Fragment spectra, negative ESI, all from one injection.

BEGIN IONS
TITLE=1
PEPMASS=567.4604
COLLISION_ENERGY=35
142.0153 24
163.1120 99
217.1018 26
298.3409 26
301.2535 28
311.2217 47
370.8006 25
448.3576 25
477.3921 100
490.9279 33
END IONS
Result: Tentative composition C34H63O6-. Observed at 197 s.
Peak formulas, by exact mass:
  163.1120: C11H15O-
  301.2535: C21H33O-
  311.2217: C18H31O4-
  477.3921: C30H53O4- loss of C4H10O2

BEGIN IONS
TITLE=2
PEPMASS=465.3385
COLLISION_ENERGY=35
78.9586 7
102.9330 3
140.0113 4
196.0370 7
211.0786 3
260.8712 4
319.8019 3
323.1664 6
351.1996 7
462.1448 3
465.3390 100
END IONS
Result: Tentative composition C28H47O5-. What was isolated is the M+2 isotope of that ion. The spectrum may be mixed. Observed at 188 s.

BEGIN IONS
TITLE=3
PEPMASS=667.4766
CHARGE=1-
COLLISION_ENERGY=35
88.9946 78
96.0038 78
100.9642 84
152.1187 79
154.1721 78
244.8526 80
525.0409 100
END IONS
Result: Tentative composition C38H67O9-. A better scan would help confirm this. Much of the strong signal is not assigned to this ion. Observed at 195 s.

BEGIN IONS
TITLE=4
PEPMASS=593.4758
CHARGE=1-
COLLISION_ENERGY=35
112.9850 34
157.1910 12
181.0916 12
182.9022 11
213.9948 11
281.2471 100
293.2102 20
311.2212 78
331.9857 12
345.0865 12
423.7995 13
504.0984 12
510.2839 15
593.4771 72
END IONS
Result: Tentative composition C36H65O6-. This ion alone may not settle the call. Confidence 0.69. Observed at 198 s.
Peak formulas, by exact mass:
  281.2471: C18H33O2-
  293.2102: C18H29O3-
  311.2212: C18H31O4-
  593.4771: C36H65O6- (precursor)

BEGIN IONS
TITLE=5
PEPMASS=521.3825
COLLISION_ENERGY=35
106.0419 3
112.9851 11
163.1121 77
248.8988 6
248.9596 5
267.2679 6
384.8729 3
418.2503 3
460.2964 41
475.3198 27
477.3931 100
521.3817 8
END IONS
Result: Tentative composition C31H53O6-. Confidence 0.67. Observed at 196 s.
Peak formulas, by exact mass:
  163.1121: C11H15O-
  267.2679: C18H35O-
  477.3931: C30H53O4- loss of CO2
  521.3817: C31H53O6- (precursor)

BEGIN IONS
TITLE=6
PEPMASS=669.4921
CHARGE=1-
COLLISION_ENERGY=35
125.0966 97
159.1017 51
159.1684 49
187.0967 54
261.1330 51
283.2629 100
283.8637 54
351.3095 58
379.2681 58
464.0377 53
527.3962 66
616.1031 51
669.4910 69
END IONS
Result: Tentative composition C38H69O9-. Observed at 190 s.
Peak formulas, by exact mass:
  125.0966: C8H13O-
  159.1017: C8H15O3-
  187.0967: C9H15O4-
  261.1330: C12H21O6-
  283.2629: C18H35O2-
  379.2681: C19H39O7-
  527.3962: C30H55O7-
  669.4910: C38H69O9- (precursor)

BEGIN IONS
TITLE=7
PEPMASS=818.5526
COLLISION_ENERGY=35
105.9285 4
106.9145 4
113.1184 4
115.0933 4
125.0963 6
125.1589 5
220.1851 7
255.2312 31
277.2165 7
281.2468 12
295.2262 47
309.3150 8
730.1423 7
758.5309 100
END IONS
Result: Tentatively the lipid PC 34:2;O (C42H80NO9P, [M+HCOO]-). Confidence 0.60. Observed at 215 s.
Peak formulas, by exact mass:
  125.0963: C8H13O-
  255.2312: C16H31O2-
  277.2165: C18H29O2-
  281.2468: C18H33O2-
  295.2262: C18H31O3-
  309.3150: C21H41O-
  758.5309: C41H77NO9P- loss of C2H4O2

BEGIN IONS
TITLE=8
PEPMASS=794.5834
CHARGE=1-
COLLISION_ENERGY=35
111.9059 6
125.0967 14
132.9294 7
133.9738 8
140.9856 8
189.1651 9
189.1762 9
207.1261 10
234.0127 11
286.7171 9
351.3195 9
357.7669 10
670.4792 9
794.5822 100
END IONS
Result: Tentative composition C46H81O10-. What was isolated is the M+1 isotope of that ion. Observed at 183 s.

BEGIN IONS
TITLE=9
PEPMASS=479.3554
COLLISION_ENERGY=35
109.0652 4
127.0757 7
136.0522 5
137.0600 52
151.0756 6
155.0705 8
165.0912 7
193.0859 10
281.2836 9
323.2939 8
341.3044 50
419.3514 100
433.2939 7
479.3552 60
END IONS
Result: Ranked ion formulas (unconfirmed): C29H51O3S-, score 0.31; C32H47O3-, score 0.13. The spectrum may be mixed. Observed at 207 s.

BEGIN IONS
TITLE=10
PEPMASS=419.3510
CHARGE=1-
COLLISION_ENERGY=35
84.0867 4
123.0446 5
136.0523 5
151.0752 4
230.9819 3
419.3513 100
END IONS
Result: Tentative composition C27H47O3-. This ion alone may not settle the call. Confidence 0.70. Observed at 205 s.
Peak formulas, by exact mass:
  123.0446: C7H7O2-
  151.0752: C9H11O2-
  419.3513: C27H47O3- (precursor)

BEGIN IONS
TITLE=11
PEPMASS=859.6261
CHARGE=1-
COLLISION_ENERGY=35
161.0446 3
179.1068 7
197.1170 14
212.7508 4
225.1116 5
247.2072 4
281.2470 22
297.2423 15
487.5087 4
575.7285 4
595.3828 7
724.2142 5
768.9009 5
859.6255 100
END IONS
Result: Tentative composition C51H87O10-. Observed at 216 s.
Peak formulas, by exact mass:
  161.0446: C6H9O5-
  179.1068: C11H15O2-
  197.1170: C11H17O3-
  225.1116: C12H17O4-
  247.2072: C17H27O-
  281.2470: C18H33O2-
  297.2423: C18H33O3-
  595.3828: C33H55O9-
  859.6255: C51H87O10- (precursor)

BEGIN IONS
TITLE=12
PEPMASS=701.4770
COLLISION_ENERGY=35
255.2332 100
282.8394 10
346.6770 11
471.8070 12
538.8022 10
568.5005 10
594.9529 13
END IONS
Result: Ranked ion formulas (unconfirmed): C38H70O9P-, score 0.28. Observed at 201 s.

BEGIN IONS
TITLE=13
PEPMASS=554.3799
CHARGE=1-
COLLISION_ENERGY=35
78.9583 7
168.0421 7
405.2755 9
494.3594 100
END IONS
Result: Tentatively the lipid LPC O-18:0 (C26H56NO6P, [M+HCOO]-). Confidence 0.61. Observed at 187 s.
Peak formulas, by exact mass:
  78.9583: O3P-
  168.0421: C4H11NO4P-
  405.2755: C21H42O5P-
  494.3594: C25H53NO6P- loss of C2H4O2

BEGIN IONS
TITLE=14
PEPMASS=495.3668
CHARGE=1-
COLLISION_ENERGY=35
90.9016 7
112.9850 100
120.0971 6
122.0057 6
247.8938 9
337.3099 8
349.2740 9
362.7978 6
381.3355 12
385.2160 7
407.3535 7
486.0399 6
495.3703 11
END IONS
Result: Tentative composition C29H51O6-. This ion alone may not settle the call. Much of the strong signal is not assigned to this ion. Observed at 214 s.

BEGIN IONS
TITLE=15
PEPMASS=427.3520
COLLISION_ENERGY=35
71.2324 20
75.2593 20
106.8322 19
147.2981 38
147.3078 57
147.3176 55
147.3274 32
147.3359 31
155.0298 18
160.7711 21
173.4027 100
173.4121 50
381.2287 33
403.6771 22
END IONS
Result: Tentative composition C24H47N2O4-. A better scan would help confirm this. Much of the strong signal is not assigned to this ion. Observed at 209 s.

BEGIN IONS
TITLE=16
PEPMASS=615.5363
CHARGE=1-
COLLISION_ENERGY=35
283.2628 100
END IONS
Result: Tentative composition C40H71O4-. Confidence 0.57. Observed at 201 s.
Peak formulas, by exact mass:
  283.2628: C18H35O2-

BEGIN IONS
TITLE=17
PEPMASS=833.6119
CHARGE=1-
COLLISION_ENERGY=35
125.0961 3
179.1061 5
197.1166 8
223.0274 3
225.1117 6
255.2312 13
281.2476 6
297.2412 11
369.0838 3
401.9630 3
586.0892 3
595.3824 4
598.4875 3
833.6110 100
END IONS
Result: Tentative composition C49H85O10-. Observed at 211 s.
Peak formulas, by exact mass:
  125.0961: C8H13O-
  179.1061: C11H15O2-
  197.1166: C11H17O3-
  225.1117: C12H17O4-
  255.2312: C16H31O2-
  281.2476: C18H33O2-
  297.2412: C18H33O3-
  369.0838: C16H17O10-
  595.3824: C33H55O9-
  833.6110: C49H85O10- (precursor)

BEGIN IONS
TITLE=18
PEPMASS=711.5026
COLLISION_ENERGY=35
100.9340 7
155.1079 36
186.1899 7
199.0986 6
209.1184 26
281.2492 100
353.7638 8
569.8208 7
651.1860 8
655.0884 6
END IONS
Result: Tentative composition C40H71O10-. Observed at 211 s.
Peak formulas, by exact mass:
  155.1079: C9H15O2-
  209.1184: C12H17O3-
  281.2492: C18H33O2-

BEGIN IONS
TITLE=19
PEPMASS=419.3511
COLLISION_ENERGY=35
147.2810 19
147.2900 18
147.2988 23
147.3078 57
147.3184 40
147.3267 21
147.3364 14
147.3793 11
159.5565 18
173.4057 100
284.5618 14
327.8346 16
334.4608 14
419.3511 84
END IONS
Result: Tentative composition C27H47O3-. This ion alone may not settle the call. Much of the strong signal is not assigned to this ion. The spectrum may be mixed. Observed at 208 s.

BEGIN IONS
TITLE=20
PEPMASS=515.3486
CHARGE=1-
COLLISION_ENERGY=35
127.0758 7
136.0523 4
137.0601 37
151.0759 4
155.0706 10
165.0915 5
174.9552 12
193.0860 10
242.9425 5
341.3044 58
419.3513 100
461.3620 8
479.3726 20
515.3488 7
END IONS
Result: Tentative composition C29H52ClO5-. Confidence 0.67. Observed at 206 s.
Peak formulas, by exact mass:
  127.0758: C7H11O2-
  137.0601: C8H9O2-
  155.0706: C8H11O3-
  165.0915: C10H13O2-
  193.0860: C11H13O3-
  341.3044: C21H41O3-
  419.3513: C27H47O3- loss of C2H5ClO2
  461.3620: C29H49O4- loss of H3ClO
  479.3726: C29H51O5- loss of HCl
  515.3488: C29H52ClO5- (precursor)

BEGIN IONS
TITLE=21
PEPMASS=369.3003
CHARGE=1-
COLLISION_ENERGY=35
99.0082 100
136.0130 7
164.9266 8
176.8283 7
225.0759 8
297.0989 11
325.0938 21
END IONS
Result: C22H41O4-; most likely C22H42O4 as [M-H]-. No structure assigned. Confidence 0.72. The spectrum may be mixed. Observed at 188 s.
Peak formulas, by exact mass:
  99.0082: C4H3O3-
Ranked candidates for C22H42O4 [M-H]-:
  42% 4-octadecoxy-4-oxobutanoic acid, CCCCCCCCCCCCCCCCCCOC(=O)CCC(=O)O
  12% 4-(16-methylheptadecoxy)-4-oxobutanoic acid, CC(C)CCCCCCCCCCCCCCCOC(=O)CCC(=O)O
  46% not listed

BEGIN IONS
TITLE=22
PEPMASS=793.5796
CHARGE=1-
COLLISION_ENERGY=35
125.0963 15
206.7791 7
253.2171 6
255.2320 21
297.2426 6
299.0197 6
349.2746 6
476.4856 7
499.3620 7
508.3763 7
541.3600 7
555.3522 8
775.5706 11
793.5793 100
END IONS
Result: C46H81O10-; most likely C46H82O10 as [M-H]-. No structure assigned. Class: Glycerolipids. A better scan would help confirm this. Confidence 0.82. Observed at 190 s.
Peak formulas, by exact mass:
  125.0963: C8H13O-
  253.2171: C16H29O2-
  255.2320: C16H31O2-
  297.2426: C18H33O3-
  349.2746: C22H37O3-
  499.3620: C28H51O7-
  555.3522: C30H51O9-
  775.5706: C46H79O9- loss of H2O
  793.5793: C46H81O10- (precursor)

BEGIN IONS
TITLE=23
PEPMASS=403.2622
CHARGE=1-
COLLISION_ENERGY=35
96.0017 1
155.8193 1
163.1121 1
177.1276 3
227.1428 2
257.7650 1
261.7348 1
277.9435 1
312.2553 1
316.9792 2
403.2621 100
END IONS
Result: Composition C28H35O2-; not identified further. A better scan would help confirm this. Observed at 211 s.

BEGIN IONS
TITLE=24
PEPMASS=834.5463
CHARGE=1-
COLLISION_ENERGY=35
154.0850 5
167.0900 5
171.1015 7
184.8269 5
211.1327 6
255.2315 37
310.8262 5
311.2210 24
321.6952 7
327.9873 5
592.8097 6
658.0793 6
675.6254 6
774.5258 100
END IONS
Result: Probably PC 34:2;O2, C42H80NO10P, as [M+HCOO]-. Confidence 0.84. Observed at 186 s.
Peak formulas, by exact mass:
  154.0850: C8H12NO2-
  167.0900: C6H15O5-
  171.1015: C9H15O3-
  211.1327: C12H19O3-
  255.2315: C16H31O2-
  311.2210: C18H31O4-
  774.5258: C41H77NO10P- loss of C2H4O2

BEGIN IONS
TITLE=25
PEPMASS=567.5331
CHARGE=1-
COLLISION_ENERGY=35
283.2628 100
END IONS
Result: Composition C36H71O4-; not identified further. A better scan would help confirm this. Confidence 0.94. Observed at 201 s.
Peak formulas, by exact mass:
  283.2628: C18H35O2-

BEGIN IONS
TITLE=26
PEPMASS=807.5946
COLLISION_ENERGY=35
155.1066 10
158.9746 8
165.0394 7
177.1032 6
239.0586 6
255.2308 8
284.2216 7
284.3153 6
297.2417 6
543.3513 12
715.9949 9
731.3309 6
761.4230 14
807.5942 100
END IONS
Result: Tentative composition C47H83O10-. A better scan would help confirm this. Observed at 189 s.

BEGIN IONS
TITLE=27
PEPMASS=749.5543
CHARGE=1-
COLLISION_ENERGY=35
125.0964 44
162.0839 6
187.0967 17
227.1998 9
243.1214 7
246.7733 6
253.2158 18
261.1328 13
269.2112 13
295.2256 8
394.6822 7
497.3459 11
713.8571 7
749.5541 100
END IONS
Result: Ranked ion formulas (unconfirmed): C44H77O9-, score 0.46. Observed at 211 s.

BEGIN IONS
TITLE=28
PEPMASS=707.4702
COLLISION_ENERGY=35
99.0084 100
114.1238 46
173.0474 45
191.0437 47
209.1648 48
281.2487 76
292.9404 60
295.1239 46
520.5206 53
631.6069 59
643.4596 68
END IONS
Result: Tentative composition C38H66F3O8-. This ion alone may not settle the call. Observed at 203 s.

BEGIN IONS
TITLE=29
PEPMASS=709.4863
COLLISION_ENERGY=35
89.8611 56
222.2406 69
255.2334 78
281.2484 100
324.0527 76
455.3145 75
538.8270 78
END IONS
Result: Composition C38H70NaO10-; not identified further. This ion alone may not settle the call. Observed at 206 s.

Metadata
Organism: Homo sapiens
MS platform: Obitrap ID-X Tribrid
Method: HILIC, negative ESI, metabolomics
Time: 2-10 days (fresh, pre-placement)
Decomposition stage: Fresh
Material: tibial bone
Clinical group: deceased body donor
Project: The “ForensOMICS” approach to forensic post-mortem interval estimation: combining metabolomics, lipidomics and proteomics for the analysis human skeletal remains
